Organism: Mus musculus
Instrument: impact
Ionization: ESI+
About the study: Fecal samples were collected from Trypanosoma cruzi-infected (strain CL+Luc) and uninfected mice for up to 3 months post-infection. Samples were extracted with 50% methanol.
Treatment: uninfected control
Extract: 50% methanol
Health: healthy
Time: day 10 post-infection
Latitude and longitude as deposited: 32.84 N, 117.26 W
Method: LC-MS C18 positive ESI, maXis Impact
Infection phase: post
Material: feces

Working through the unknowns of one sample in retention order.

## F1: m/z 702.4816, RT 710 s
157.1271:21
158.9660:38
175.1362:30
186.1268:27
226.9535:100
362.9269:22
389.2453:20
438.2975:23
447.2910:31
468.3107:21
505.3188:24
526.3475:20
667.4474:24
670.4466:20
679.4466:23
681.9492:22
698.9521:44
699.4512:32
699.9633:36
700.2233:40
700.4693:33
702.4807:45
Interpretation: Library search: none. No formula scored well. Losses from the precursor: H2O + NH3 to 667.4474.

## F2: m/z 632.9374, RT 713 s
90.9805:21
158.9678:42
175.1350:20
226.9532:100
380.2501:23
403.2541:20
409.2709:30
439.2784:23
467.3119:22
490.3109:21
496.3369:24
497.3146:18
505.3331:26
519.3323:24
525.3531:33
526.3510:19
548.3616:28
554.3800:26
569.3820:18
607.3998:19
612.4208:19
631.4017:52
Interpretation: Likely inorganic or metal-containing ion. This scan alone may not settle the call. Estimated probability 0.77.

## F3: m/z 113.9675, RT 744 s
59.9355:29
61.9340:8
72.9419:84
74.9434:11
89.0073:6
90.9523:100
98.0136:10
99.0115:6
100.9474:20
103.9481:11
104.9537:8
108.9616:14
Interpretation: Likely inorganic or metal-containing ion. Estimated probability 0.80.

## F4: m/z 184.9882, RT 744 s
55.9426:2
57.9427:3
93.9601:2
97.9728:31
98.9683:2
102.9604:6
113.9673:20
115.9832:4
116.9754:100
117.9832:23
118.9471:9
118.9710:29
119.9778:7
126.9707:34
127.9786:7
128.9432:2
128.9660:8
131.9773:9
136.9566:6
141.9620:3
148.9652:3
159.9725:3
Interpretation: Likely inorganic or metal-containing ion. Estimated probability 0.80.

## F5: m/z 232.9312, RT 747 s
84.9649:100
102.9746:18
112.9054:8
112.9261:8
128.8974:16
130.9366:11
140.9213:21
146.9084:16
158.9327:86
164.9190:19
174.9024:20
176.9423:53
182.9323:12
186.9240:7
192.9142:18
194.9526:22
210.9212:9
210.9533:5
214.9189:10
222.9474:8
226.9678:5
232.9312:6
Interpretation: Likely inorganic or metal-containing ion. Estimated probability 0.80.

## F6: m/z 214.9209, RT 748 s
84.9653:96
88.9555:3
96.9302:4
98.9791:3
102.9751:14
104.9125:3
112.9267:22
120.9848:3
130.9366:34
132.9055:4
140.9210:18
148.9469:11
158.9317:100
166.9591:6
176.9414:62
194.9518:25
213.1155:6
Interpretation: Likely inorganic or metal-containing ion. Estimated probability 0.80.

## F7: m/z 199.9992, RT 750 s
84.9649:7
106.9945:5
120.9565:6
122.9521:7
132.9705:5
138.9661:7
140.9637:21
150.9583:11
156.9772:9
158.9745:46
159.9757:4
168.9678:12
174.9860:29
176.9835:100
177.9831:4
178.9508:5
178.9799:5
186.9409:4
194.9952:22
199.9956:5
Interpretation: Likely inorganic or metal-containing ion. Estimated probability 0.80.
